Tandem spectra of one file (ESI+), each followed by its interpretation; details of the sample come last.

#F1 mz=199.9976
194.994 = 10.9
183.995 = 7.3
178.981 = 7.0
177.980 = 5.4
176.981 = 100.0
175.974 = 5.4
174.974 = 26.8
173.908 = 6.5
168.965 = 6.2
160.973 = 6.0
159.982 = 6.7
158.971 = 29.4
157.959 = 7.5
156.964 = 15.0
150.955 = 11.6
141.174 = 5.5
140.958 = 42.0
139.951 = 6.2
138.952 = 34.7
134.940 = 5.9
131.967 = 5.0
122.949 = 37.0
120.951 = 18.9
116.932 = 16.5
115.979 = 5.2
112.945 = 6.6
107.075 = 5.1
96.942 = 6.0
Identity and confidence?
Reads as inorganic or metal-containing ion. (p = 0.80). Elutes at 228 s.

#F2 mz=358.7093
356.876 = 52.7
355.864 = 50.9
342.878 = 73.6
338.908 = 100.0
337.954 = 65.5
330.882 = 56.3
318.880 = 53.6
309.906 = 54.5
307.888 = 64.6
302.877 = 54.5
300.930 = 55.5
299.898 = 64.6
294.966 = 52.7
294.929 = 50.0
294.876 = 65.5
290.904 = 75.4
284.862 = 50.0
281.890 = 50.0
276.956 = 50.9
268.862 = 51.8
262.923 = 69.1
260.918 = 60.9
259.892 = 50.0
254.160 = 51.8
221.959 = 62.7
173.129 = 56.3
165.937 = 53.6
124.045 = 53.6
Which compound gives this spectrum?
Reads as inorganic or metal-containing ion. (p = 0.65). Elutes at 213 s.

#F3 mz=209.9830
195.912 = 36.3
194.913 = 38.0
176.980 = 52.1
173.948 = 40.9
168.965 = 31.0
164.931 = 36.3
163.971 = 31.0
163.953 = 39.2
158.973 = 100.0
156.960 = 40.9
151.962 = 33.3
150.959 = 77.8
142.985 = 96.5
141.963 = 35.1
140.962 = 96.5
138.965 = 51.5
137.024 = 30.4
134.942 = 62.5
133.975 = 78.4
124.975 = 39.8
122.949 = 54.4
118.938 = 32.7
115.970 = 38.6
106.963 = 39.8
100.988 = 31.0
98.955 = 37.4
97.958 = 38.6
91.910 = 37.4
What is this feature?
Reads as inorganic or metal-containing ion. (p = 0.65). Elutes at 224 s.

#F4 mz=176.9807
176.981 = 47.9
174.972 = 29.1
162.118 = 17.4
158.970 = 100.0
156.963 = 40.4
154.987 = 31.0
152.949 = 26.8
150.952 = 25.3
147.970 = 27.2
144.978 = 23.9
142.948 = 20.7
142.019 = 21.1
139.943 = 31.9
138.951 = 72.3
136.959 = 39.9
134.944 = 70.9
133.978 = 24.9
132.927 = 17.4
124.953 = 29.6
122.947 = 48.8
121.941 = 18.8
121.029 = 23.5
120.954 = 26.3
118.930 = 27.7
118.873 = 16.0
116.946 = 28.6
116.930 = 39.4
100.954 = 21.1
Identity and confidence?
Reads as inorganic or metal-containing ion. (p = 0.65). Elutes at 231 s.

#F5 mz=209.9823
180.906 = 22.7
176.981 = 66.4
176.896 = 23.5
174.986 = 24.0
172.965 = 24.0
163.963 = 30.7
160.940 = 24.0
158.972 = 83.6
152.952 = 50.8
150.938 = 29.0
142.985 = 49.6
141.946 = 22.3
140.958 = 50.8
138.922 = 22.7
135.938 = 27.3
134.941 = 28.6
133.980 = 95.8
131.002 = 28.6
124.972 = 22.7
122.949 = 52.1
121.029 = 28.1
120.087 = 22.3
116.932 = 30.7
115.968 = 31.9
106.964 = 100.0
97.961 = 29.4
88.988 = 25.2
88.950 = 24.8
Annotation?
Reads as inorganic or metal-containing ion. (p = 0.65). Elutes at 210 s.

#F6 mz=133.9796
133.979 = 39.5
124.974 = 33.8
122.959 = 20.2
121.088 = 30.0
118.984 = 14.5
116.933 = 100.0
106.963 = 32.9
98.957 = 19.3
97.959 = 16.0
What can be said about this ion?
Reads as inorganic or metal-containing ion. (p = 0.80). Elutes at 228 s.

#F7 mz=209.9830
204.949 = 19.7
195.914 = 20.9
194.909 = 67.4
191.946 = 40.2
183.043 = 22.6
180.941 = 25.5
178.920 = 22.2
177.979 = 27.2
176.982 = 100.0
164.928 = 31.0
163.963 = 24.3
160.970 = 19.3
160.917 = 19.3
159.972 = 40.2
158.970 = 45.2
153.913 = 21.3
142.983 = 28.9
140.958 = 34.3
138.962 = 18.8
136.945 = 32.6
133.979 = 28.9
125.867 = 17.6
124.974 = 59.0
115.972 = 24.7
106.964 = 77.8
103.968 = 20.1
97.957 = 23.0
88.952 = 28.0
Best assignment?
Reads as inorganic or metal-containing ion. (p = 0.65). Elutes at 218 s.

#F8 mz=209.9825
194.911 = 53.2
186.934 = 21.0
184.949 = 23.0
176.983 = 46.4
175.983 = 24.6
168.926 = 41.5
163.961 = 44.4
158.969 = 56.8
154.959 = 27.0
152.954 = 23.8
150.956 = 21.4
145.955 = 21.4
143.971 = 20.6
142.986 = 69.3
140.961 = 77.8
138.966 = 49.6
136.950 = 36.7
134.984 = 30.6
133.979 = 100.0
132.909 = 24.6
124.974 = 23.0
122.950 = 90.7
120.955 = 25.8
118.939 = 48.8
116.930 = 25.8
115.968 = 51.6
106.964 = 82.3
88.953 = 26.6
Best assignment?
Reads as inorganic or metal-containing ion. (p = 0.65). Elutes at 225 s.

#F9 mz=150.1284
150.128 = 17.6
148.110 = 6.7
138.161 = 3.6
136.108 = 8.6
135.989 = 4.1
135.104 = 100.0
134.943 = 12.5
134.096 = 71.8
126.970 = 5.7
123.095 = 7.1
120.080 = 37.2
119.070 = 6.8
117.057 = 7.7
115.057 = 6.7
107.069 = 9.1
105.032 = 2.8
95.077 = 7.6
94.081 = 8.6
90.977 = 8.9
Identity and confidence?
Ion formula C10H16N+; adduct and structure open. A better scan would help confirm this. Elutes at 201 s.

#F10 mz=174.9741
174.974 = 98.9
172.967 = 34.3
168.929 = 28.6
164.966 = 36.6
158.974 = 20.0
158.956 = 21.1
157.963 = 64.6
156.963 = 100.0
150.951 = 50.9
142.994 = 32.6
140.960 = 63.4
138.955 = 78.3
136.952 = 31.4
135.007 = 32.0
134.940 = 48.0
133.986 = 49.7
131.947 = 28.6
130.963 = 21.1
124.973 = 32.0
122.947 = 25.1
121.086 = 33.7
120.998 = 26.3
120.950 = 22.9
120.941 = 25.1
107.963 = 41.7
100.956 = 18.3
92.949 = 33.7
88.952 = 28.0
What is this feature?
Tentative composition C2H7O5S2+. Much of the strong signal is not assigned to this ion. Elutes at 233 s.

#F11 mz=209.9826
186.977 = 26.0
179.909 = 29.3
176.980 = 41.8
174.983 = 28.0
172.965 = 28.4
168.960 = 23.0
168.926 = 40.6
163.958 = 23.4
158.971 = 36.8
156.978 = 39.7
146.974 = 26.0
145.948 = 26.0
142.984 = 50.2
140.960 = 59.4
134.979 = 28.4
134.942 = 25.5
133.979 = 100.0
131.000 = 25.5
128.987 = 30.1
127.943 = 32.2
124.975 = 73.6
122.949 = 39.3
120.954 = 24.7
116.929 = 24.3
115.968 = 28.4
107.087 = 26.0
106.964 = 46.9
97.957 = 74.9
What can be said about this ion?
Reads as inorganic or metal-containing ion. (p = 0.65). Elutes at 208 s.

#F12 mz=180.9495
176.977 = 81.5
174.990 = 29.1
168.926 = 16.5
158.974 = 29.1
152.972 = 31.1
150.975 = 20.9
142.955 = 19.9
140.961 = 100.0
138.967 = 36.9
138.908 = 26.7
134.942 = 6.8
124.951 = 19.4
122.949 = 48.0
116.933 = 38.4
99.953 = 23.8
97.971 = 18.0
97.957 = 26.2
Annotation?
Reads as inorganic or metal-containing ion. (p = 0.65). Elutes at 235 s.

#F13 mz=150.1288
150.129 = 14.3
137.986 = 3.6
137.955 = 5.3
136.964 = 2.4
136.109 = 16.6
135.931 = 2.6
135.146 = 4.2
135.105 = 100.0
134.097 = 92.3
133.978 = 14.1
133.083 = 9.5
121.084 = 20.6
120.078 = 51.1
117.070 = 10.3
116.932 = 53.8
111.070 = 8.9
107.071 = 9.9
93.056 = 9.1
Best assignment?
Ion formula C10H16N+; adduct and structure open. A better scan would help confirm this. (p = 0.98). Elutes at 200 s.
Peaks: 134.097 C9H12N+ (loss of CH4); 135.105 C9H13N+•; 150.129 C10H16N+ precursor

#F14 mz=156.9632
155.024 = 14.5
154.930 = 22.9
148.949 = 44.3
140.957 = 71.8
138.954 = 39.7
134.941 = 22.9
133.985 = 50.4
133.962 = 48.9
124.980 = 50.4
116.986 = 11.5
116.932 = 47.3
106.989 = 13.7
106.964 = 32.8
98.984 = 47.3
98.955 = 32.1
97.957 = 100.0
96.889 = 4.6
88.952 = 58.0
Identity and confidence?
Reads as inorganic or metal-containing ion. (p = 0.65). Elutes at 213 s.

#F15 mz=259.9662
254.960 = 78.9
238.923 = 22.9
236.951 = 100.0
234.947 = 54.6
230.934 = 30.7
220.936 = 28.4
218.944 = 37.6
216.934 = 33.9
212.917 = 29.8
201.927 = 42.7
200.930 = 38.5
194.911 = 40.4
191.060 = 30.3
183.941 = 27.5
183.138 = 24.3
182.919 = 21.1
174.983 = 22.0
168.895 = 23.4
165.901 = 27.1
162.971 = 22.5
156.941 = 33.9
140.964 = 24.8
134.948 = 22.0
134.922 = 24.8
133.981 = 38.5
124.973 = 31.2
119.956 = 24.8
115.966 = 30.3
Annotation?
Reads as inorganic or metal-containing ion. (p = 0.65). Elutes at 230 s.

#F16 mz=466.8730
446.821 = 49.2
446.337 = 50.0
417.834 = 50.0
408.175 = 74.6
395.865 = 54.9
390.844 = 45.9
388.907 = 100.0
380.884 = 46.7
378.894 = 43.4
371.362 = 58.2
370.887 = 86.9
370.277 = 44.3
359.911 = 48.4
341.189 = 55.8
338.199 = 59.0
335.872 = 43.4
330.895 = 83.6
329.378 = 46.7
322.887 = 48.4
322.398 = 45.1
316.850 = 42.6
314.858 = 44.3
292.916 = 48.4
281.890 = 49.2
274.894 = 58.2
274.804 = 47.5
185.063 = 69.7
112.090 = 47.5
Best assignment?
Reads as inorganic or metal-containing ion. (p = 0.65). Elutes at 203 s.

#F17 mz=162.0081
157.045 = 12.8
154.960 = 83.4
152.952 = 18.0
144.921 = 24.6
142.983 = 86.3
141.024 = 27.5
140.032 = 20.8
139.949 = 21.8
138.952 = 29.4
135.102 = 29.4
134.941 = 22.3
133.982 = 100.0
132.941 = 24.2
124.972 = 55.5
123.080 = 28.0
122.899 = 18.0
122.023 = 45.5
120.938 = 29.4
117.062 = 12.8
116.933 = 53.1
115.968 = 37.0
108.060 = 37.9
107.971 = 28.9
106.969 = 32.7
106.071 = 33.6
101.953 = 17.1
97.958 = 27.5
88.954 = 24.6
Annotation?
Reads as inorganic or metal-containing ion. (p = 0.65). Elutes at 218 s.

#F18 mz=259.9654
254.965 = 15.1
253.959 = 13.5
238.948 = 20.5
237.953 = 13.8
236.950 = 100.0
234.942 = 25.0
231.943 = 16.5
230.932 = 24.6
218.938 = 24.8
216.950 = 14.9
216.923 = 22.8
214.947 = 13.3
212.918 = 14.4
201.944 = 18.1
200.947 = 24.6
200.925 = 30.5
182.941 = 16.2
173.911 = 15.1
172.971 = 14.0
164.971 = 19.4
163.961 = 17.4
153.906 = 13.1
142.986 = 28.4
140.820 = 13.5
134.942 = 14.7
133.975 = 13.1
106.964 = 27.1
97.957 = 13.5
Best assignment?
Reads as inorganic or metal-containing ion. (p = 0.65). Elutes at 197 s.

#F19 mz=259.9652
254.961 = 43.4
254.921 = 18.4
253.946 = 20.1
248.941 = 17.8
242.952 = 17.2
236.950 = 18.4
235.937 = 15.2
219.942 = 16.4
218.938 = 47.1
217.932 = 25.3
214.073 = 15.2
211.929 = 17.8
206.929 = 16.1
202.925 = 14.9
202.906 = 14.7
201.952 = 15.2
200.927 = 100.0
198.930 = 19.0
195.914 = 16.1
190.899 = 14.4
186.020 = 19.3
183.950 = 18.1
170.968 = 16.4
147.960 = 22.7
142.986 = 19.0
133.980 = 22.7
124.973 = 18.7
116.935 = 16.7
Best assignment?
Reads as inorganic or metal-containing ion. (p = 0.65). Elutes at 198 s.

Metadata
Organism or sample type: Homo sapiens
Instrument: maXis
Preparation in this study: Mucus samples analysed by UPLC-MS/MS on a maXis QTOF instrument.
Study design: Mucus samples from cystic fibrosis patients (paired lung and sinus), non-CF sinusitis patients and healthy controls were profiled by LC-MS/MS. The design allows comparing sample site (lung vs sinus) within patients.
Run details: material: lung mucus (sputum)
Dataset: CF sinusitis samples
